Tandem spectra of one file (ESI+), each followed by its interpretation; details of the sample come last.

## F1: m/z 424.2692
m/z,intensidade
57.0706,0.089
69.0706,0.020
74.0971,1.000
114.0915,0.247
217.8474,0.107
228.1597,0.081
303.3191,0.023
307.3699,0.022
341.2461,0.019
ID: Candidate ion formulas, none certain: C23H38NO6+ 0.76. Under C23H38NO6+: fragments: 228.1597 C12H22NO3+, 114.0915 C6H12NO+, 74.0971 C4H12N+, 57.0706 C4H9+. RT = 361 s

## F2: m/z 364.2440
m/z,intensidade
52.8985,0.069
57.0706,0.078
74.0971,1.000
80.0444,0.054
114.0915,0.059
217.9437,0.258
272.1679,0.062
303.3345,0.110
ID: Candidate ion formulas, none certain: C16H34N3O6+ 0.22. By mass alone: 114.0915 C6H12NO+, 74.0971 C4H12N+. RT = 388 s

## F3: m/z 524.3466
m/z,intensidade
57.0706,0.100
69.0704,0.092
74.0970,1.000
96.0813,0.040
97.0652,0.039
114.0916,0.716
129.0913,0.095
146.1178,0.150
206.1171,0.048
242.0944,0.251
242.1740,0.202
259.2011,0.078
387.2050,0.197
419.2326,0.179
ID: By mass alone: 146.1178 C7H16NO2+, 129.0913 C7H13O2+, 114.0916 C6H12NO+, 74.0970 C4H12N+, 69.0704 C5H9+. RT = 389 s

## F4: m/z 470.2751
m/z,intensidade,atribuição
57.0705,0.085,C4H9+
60.8954,0.022,
67.9703,0.019,
74.0970,1.000,C4H12N+
114.0918,0.113,C6H12NO+
159.1129,0.025,
217.9821,0.136,
303.3329,0.043,
ID: Tentative composition C24H40NO8+. Another ion of the same compound would help confirm this. (p = 0.59). RT = 426 s

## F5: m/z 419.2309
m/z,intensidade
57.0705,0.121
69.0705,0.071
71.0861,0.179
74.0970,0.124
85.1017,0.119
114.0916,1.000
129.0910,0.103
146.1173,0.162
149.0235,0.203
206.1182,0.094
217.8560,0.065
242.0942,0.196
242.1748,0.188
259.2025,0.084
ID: By mass alone: 149.0235 C8H5O3+, 129.0910 C7H13O2+, 114.0916 C6H12NO+, 85.1017 C6H13+, 74.0970 C4H12N+, 71.0861 C5H11+, 69.0705 C5H9+, 57.0705 C4H9+. RT = 389 s

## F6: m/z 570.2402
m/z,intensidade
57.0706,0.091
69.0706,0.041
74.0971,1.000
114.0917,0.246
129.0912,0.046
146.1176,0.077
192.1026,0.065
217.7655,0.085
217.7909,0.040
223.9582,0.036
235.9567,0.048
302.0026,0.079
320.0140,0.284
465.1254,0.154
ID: By mass alone: 146.1176 C7H16NO2+, 114.0917 C6H12NO+, 74.0971 C4H12N+. RT = 413 s

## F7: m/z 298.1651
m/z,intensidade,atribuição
69.0706,0.615,C5H9+
85.0654,0.111,C5H9O+
87.0809,0.038,
97.0652,0.067,C6H9O+
114.0918,0.074,C6H12NO+ loss of C9H12O4
127.0757,0.063,C7H11O2+ loss of C8H13NO3
129.0913,0.116,C7H13O2+ loss of C8H11NO3
138.0552,1.000,C7H8NO2+ loss of C8H16O3
174.0917,0.168,
202.0864,0.232,C12H12NO2+ loss of C3H12O3
206.1174,0.061,C12H16NO2+ loss of C3H8O3
234.1128,0.308,C13H16NO3+ loss of C2H8O2
266.1388,0.754,C14H20NO4+ loss of CH4O
298.1622,0.037,
ID: Ion C15H24NO5+, likely [M+H]+ of C15H23NO5; structure open. (p = 0.74). RT = 378 s

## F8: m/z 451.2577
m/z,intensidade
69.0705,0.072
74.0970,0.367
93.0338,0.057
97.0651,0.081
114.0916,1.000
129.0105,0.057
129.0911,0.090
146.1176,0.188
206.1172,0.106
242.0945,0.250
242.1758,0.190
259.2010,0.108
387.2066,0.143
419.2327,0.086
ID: By mass alone: 146.1176 C7H16NO2+, 129.0911 C7H13O2+, 114.0916 C6H12NO+, 97.0651 C6H9O+, 93.0338 C6H5O+, 74.0970 C4H12N+, 69.0705 C5H9+. RT = 388 s

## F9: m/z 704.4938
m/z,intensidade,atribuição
53.9423,0.034,
74.0970,0.324,C4H12N+
114.0914,0.092,C6H12NO+
148.9798,0.039,
164.0521,0.041,
183.1621,0.079,
226.7699,0.040,
228.0784,0.040,
290.2028,0.039,
385.9372,0.043,
704.4922,1.000,C36H67N5NaO7+ precursor
ID: Ion C36H67N5NaO7+, likely [M+Na]+ of C36H67N5O7; structure open. Class: Fatty Acyls. Another ion of the same compound would help confirm this. (p = 0.88). RT = 393 s

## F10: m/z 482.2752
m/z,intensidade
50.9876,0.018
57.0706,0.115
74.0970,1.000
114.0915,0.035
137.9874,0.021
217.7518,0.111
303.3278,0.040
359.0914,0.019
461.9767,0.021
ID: Candidate ion formulas, none certain: C25H40NO8+ 0.42. By mass alone: 74.0970 C4H12N+. RT = 414 s

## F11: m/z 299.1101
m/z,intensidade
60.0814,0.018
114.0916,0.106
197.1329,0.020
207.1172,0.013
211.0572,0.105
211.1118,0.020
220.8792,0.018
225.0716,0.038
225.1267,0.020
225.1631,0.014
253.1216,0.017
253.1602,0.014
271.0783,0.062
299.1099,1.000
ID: Tentative composition C12H20NaO7+. RT = 358 s

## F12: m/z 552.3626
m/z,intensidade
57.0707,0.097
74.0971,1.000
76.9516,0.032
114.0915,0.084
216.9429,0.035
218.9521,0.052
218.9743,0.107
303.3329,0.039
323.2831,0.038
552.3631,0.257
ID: By mass alone: 114.0915 C6H12NO+, 74.0971 C4H12N+. RT = 360 s

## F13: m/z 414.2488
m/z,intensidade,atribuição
57.0706,0.070,C4H9+
74.0971,1.000,C4H12N+
83.0495,0.102,C5H7O+
101.0603,0.058,C5H9O2+
114.0918,0.078,C6H12NO+
183.1009,0.119,
198.2007,0.065,
303.3203,0.108,
315.1594,0.080,C19H23O4+ loss of C2H13NO3
ID: Composition C21H36NO7+; not identified further. This scan alone may not settle the call. (p = 0.97). RT = 378 s

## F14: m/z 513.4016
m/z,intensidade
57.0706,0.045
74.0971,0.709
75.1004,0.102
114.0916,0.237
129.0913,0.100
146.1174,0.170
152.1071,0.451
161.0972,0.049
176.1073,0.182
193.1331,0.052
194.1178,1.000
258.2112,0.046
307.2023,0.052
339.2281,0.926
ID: Candidate ion formulas, none certain: C27H53N4O5+ 0.20. By mass alone: 152.1071 C9H14NO+, 129.0913 C7H13O2+, 114.0916 C6H12NO+, 74.0971 C4H12N+. RT = 381 s

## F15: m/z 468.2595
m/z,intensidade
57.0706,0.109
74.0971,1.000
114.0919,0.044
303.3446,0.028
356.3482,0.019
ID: Candidate ion formulas, none certain: C24H38NO8+ 0.75. By mass alone: 74.0971 C4H12N+, 57.0706 C4H9+. RT = 397 s

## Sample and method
Source given for the study: environmental samples
Acquired on: Q Exactive HF
Study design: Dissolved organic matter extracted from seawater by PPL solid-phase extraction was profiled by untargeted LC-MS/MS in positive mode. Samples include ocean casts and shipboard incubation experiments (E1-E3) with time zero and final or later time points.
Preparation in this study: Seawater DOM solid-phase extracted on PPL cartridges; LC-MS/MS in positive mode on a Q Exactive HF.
Method: LC-MS/MS positive mode, Q Exactive HF
Material: seawater dissolved organic matter
Setting: incubation experiment E3
Extract: PPL solid-phase extraction
Project: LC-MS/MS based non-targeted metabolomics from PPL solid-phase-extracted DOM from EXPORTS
